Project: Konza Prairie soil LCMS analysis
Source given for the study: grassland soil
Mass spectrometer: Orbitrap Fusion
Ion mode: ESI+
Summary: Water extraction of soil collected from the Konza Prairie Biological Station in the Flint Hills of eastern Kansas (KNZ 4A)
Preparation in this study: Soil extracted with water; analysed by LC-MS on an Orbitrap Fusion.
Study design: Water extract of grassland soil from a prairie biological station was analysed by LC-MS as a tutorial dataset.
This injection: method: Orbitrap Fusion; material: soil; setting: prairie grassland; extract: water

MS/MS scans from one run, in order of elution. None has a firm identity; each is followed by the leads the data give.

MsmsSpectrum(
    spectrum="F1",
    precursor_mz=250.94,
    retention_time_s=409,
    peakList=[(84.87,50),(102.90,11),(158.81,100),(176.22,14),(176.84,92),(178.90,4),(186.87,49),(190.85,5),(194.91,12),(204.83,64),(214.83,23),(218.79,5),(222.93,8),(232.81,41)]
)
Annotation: Reads as inorganic or metal-containing ion. (p = 0.65)

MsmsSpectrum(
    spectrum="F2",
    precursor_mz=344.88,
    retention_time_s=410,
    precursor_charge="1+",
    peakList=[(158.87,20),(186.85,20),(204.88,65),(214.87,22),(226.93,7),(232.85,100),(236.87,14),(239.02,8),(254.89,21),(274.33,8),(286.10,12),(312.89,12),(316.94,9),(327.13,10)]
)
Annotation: Reads as inorganic or metal-containing ion. (p = 0.65)

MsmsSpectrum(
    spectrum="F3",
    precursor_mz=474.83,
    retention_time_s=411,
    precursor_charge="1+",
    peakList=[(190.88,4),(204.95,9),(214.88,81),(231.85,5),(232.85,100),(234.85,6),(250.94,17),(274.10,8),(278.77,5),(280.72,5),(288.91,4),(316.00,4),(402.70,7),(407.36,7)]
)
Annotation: Reads as inorganic or metal-containing ion. (p = 0.65)

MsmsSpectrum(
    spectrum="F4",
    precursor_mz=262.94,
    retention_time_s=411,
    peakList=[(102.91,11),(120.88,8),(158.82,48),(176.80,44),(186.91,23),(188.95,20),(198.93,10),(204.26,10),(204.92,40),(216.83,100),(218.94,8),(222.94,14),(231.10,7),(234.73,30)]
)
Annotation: Reads as inorganic or metal-containing ion. (p = 0.65)

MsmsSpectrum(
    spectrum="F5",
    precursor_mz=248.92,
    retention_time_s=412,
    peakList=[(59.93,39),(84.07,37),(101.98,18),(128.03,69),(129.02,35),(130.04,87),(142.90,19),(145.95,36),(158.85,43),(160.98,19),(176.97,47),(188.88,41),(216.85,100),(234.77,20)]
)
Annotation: Reads as inorganic or metal-containing ion. (p = 0.65)

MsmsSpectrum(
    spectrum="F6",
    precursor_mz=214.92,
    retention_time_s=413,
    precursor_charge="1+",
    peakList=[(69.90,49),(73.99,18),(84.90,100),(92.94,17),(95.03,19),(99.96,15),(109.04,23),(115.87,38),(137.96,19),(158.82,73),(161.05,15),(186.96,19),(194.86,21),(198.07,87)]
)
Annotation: Reads as inorganic or metal-containing ion. (p = 0.65)

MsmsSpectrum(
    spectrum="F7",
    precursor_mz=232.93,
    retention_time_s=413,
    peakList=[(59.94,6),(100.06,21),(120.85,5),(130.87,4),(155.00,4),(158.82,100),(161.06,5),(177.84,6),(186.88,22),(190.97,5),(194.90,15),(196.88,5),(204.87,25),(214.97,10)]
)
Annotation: Reads as inorganic or metal-containing ion. (p = 0.65)

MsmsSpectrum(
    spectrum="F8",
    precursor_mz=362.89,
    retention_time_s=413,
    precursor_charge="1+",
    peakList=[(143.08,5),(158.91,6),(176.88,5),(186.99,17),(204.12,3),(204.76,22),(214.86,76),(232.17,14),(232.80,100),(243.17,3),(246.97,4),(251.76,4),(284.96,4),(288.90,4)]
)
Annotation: Reads as inorganic or metal-containing ion. (p = 0.65)

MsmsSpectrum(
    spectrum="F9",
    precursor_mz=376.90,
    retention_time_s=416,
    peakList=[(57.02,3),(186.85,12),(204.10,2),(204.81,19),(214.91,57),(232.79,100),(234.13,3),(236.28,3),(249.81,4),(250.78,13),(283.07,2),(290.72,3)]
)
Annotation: Reads as inorganic or metal-containing ion. (p = 0.65)

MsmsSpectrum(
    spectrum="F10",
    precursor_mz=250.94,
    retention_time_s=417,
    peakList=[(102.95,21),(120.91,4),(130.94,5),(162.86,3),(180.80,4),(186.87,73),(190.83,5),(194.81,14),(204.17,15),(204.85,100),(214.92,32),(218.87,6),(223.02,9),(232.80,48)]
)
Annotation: Reads as inorganic or metal-containing ion. (p = 0.65)

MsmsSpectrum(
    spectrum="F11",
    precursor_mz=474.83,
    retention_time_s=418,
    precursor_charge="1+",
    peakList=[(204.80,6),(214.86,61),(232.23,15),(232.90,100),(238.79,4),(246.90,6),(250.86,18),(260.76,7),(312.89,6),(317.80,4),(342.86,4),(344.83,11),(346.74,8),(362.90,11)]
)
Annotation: Reads as inorganic or metal-containing ion. (p = 0.65)

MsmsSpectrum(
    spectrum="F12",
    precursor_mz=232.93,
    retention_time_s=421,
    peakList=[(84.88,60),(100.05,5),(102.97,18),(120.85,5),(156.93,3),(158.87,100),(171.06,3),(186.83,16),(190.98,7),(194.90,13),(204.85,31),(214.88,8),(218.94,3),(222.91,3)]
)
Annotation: Reads as inorganic or metal-containing ion. (p = 0.65)

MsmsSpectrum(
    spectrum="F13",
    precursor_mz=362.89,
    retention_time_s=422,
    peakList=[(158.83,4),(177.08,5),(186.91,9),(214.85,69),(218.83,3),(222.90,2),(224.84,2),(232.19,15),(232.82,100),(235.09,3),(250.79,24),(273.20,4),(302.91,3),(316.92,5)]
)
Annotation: Reads as inorganic or metal-containing ion. (p = 0.65)

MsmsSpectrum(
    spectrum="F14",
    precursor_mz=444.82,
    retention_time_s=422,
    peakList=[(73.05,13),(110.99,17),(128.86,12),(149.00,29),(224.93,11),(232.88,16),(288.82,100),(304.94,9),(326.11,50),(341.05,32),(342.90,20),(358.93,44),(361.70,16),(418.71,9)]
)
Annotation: Reads as inorganic or metal-containing ion. (p = 0.65)

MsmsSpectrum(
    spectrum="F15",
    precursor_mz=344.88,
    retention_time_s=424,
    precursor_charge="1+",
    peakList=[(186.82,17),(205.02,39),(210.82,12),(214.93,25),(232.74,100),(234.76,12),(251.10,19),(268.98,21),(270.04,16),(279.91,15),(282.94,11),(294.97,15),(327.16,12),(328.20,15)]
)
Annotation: Reads as inorganic or metal-containing ion. (p = 0.65)

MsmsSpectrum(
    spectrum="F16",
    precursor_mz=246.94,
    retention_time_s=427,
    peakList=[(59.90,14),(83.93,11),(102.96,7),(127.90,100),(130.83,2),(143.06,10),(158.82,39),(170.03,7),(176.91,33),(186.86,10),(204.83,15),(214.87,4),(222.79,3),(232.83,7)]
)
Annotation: Reads as inorganic or metal-containing ion. (p = 0.65)

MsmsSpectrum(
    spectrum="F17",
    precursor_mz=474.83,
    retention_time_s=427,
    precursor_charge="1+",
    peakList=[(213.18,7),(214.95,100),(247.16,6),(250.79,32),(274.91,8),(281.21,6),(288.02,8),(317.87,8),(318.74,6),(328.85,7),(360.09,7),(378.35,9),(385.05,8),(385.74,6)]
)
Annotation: Reads as inorganic or metal-containing ion. (p = 0.65)

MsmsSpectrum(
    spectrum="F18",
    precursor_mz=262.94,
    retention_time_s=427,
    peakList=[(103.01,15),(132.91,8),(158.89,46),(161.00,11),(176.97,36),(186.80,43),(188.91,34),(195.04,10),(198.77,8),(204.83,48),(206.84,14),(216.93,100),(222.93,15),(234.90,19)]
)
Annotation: Reads as inorganic or metal-containing ion. (p = 0.65)

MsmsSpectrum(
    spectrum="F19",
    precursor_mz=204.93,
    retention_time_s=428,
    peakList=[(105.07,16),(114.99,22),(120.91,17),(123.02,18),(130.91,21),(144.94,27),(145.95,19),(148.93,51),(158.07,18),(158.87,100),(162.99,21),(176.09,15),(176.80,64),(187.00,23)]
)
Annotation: Reads as inorganic or metal-containing ion. (p = 0.65)

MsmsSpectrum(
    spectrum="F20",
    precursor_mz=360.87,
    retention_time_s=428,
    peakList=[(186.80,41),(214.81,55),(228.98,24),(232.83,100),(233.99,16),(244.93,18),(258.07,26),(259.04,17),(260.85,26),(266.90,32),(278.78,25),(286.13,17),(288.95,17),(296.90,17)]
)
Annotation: Reads as inorganic or metal-containing ion. (p = 0.65)

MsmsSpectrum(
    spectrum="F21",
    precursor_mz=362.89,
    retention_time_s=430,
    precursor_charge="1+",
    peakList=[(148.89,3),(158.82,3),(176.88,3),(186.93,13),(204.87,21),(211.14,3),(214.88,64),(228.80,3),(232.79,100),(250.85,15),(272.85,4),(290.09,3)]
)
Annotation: Reads as inorganic or metal-containing ion. (p = 0.65)

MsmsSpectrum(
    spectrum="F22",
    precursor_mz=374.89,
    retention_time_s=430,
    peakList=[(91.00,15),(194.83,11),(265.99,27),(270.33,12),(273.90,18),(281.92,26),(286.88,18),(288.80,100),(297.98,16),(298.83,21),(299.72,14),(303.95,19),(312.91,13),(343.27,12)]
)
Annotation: Reads as inorganic or metal-containing ion. (p = 0.65)

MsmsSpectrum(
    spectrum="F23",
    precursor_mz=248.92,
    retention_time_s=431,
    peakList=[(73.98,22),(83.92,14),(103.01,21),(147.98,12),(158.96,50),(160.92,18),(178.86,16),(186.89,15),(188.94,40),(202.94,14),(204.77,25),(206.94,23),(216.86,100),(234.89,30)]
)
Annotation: Reads as inorganic or metal-containing ion. (p = 0.65)

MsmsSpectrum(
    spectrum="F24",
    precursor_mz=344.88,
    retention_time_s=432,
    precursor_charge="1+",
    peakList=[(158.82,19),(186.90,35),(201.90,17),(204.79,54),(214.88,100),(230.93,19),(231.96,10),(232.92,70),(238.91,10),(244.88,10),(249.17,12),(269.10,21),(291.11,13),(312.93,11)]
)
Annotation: Reads as inorganic or metal-containing ion. (p = 0.65)

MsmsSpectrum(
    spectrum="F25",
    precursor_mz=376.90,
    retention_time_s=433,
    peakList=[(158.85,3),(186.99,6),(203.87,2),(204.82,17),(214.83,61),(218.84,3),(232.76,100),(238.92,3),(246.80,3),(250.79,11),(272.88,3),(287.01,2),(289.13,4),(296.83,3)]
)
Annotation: Reads as inorganic or metal-containing ion. (p = 0.65)

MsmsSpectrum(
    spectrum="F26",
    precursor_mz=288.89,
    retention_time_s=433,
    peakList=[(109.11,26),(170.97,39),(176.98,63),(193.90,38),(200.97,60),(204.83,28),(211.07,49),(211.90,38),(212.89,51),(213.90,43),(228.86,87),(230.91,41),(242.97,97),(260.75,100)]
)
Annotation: Reads as inorganic or metal-containing ion. (p = 0.65)

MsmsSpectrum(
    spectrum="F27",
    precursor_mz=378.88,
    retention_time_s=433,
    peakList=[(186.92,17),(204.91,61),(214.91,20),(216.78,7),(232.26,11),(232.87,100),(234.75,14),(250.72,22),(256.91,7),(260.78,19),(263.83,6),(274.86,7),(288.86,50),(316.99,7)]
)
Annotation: Reads as inorganic or metal-containing ion. (p = 0.65)

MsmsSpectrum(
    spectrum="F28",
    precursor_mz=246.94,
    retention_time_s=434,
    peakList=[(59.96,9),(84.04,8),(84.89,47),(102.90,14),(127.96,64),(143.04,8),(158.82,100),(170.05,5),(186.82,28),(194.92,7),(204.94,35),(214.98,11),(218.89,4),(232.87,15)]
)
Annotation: Reads as inorganic or metal-containing ion. (p = 0.65)

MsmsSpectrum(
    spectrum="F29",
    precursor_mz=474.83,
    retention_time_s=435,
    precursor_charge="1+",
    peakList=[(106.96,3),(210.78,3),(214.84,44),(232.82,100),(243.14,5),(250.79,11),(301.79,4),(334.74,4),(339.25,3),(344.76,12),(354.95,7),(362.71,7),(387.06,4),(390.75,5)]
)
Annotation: Reads as inorganic or metal-containing ion. (p = 0.65)
